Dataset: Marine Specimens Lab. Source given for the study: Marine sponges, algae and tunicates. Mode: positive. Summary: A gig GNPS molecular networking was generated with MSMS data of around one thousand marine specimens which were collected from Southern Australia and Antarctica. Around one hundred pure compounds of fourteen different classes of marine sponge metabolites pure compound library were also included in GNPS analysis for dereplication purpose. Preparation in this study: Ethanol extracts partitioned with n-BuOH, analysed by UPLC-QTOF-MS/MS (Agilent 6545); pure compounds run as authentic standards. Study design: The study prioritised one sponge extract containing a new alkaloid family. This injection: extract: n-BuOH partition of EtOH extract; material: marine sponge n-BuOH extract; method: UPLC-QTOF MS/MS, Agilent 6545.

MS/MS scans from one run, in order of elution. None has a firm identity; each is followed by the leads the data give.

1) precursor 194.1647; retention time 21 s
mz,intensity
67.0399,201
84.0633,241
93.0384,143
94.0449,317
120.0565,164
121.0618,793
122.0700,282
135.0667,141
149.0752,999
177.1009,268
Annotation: Tentative composition C11H20N3+. A better scan would help confirm this. Much of the strong signal is not assigned to this ion.

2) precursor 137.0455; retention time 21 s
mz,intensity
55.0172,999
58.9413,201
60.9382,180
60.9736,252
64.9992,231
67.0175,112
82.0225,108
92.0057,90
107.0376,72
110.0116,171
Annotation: Tentative composition C5H5N4O+. A better scan would help confirm this. Much of the strong signal is not assigned to this ion.

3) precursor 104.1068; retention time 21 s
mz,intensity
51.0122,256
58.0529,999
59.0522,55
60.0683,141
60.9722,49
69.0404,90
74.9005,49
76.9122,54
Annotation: The ion is C5H14NO+. A better scan would help confirm this. Much of the strong signal is not assigned to this ion.

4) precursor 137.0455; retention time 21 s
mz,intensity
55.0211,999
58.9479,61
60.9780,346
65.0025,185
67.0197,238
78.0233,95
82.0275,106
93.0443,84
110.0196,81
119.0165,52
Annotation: The ion is C5H5N4O+. A better scan would help confirm this. Much of the strong signal is not assigned to this ion.

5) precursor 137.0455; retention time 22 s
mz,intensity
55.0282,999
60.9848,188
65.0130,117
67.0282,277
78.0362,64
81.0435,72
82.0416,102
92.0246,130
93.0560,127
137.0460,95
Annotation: Likely Hypoxanthine, Oc1ncnc2nc[nH]c12 (C5H4N4O, [M+H]+).
Peak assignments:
m/z 55.0282 C2H3N2+ loss of C3H2N2O
m/z 65.0130 C3HN2+ loss of C2H4N2O
m/z 67.0282 C3H3N2+ loss of C2H2N2O
m/z 81.0435 C4H5N2+ loss of CN2O
m/z 92.0246 C4H2N3+ loss of CH3NO
m/z 137.0460 C5H5N4O+ (precursor)
Ranked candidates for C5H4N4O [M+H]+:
Hypoxanthine, Oc1ncnc2nc[nH]c12: 0.71
Allopurinol, Oc1ncnc2n[nH]cc12: 0.07
not listed: 0.22

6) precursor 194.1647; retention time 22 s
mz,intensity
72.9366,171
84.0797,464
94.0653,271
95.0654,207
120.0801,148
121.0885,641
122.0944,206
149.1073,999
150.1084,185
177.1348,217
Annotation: Likely formula C11H19N3 ([M+H]+, ion C11H20N3+).
Peak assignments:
m/z 84.0797 C5H10N+
m/z 94.0653 C6H8N+
m/z 120.0801 C8H10N+ loss of C3H10N2
m/z 149.1073 C9H13N2+ loss of C2H7N

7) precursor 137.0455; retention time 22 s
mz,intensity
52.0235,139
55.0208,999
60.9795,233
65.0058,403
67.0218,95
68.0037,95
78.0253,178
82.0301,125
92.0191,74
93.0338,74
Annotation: The ion is C5H5N4O+. A better scan would help confirm this. Much of the strong signal is not assigned to this ion.

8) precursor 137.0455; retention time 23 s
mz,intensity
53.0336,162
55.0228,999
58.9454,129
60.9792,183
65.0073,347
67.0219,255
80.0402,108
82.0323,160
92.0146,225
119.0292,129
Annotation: The ion is C5H5N4O+. A better scan would help confirm this. Much of the strong signal is not assigned to this ion.

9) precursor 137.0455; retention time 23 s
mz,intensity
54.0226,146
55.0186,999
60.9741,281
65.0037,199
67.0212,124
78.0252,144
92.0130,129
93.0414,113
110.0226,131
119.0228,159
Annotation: Tentative composition C5H5N4O+. A better scan would help confirm this.

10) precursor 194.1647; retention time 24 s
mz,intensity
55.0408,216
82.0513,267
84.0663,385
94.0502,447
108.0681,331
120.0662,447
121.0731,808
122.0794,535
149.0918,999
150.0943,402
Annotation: Tentative composition C11H20N3+. A better scan would help confirm this. Much of the strong signal is not assigned to this ion.

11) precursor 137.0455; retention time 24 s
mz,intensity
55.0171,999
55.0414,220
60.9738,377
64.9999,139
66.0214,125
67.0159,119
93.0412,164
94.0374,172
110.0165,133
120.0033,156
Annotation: Likely formula C5H4N4O ([M+H]+, ion C5H5N4O+).
Peak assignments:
m/z 55.0171 C3H3O+ loss of C2H2N4

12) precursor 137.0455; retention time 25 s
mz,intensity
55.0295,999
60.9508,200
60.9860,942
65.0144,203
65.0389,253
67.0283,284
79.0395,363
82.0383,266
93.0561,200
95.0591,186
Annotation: Likely formula C5H4N4O ([M+H]+, ion C5H5N4O+). Much of the strong signal is not assigned to this ion.

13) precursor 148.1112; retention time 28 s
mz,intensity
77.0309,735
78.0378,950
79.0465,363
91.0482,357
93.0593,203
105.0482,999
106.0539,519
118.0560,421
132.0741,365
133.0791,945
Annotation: The ion is C10H14N+. A better scan would help confirm this. Much of the strong signal is not assigned to this ion.

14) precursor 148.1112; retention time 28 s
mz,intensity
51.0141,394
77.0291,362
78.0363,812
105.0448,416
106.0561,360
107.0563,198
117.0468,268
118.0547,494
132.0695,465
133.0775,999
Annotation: The ion is C10H14N+. A better scan would help confirm this. Much of the strong signal is not assigned to this ion.

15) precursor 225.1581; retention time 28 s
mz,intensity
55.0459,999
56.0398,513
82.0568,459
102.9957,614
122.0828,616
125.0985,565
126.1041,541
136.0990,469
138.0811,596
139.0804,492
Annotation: Tentative composition C12H21N2O2+. A better scan would help confirm this. Much of the strong signal is not assigned to this ion.

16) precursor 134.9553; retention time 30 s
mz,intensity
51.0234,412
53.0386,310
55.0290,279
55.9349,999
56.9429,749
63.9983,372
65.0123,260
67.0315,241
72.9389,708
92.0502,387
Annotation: Probably not a sample metabolite as such: iron adduct ion, FeC2H7OS+.

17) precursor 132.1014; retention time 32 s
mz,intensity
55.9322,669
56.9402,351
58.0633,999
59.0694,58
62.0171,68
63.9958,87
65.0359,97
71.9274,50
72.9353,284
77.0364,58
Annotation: Tentative composition C6H14NO2+. A better scan would help confirm this. Much of the strong signal is not assigned to this ion.

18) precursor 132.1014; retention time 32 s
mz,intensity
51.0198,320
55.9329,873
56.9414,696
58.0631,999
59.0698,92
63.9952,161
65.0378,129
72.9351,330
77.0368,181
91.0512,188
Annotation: The ion is C6H14NO2+. A better scan would help confirm this. Much of the strong signal is not assigned to this ion.

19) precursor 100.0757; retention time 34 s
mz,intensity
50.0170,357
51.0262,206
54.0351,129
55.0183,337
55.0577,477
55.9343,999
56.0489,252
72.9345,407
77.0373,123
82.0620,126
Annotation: Likely formula C5H9NO ([M+H]+, ion C5H10NO+). Much of the strong signal is not assigned to this ion.

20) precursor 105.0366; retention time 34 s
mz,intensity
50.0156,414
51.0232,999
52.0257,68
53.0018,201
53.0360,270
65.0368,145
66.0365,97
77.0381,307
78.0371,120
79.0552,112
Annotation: Tentative composition C4H9OS+.

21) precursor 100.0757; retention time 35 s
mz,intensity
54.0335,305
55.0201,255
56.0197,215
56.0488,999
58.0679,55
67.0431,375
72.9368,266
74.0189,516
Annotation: Likely formula C5H9NO ([M+H]+, ion C5H10NO+).

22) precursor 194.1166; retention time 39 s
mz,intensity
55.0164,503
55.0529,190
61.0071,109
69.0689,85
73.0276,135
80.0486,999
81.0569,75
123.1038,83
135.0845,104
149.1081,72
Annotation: Likely formula C11H15NO2 ([M+H]+, ion C11H16NO2+). A better scan would help confirm this.
Peak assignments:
m/z 55.0164 C3H3O+
m/z 55.0529 C4H7+
m/z 69.0689 C5H9+
m/z 73.0276 C3H5O2+
m/z 80.0486 C5H6N+

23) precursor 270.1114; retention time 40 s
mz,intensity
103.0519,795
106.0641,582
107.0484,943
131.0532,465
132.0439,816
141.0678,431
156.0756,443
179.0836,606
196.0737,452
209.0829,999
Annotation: Mass differences fit C5H7NO3 to 141.0678.

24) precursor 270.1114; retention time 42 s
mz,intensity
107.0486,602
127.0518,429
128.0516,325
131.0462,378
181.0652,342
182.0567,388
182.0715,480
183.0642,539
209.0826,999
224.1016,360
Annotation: Likely formula C16H15NO3 ([M+H]+, ion C16H16NO3+). Much of the strong signal is not assigned to this ion.

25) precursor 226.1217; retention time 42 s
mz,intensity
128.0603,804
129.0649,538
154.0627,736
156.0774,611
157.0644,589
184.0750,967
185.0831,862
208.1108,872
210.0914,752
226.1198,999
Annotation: Mass differences fit H2O to 208.1108, C3H6 to 184.0750. Formula candidates: C15H16NO+, score 0.84. If right, neutral C15H15NO, [M+H]+. If C15H16NO+: assigned ions: 210.0914 C14H12NO+, 208.1108 C15H14N+, 184.0750 C12H10NO+, 157.0644 C11H9O+.

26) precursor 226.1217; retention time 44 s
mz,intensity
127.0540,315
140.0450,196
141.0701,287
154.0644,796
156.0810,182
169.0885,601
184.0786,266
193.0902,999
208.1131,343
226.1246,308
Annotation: The ion is C15H16NO+.
Peak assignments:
m/z 127.0540 C10H7+ loss of C5H9NO
m/z 141.0701 C11H9+ loss of C4H7NO
m/z 154.0644 C11H8N+ loss of C4H8O
m/z 156.0810 C11H10N+ loss of C4H6O
m/z 208.1131 C15H14N+ loss of H2O
m/z 226.1246 C15H16NO+ (precursor)

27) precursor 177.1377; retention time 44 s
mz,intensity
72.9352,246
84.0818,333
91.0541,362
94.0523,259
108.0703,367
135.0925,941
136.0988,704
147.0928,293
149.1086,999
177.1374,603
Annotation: Likely formula C11H16N2 ([M+H]+, ion C11H17N2+).
Peak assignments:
m/z 84.0818 C5H10N+ loss of C6H7N
m/z 91.0541 C7H7+ loss of C4H10N2
m/z 135.0925 C8H11N2+ loss of C3H6
m/z 147.0928 C9H11N2+ loss of C2H6
m/z 149.1086 C9H13N2+ loss of C2H4
m/z 177.1374 C11H17N2+ (precursor)

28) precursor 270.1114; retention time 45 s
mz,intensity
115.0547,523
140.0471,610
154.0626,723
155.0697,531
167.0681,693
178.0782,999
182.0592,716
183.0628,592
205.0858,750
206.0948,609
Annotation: Likely formula C16H15NO3 ([M+H]+, ion C16H16NO3+).

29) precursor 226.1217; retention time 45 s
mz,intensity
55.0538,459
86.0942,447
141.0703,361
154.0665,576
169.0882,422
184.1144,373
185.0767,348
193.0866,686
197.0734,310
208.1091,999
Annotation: Likely formula C15H15NO ([M+H]+, ion C15H16NO+). Much of the strong signal is not assigned to this ion.

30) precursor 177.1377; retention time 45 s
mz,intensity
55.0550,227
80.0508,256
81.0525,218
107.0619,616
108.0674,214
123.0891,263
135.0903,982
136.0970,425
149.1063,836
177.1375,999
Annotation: Likely formula C11H16N2 ([M+H]+, ion C11H17N2+).
Peak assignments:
m/z 55.0550 C4H7+
m/z 80.0508 C5H6N+ loss of C6H11N
m/z 135.0903 C8H11N2+ loss of C3H6
m/z 149.1063 C9H13N2+ loss of C2H4
m/z 177.1375 C11H17N2+ (precursor)
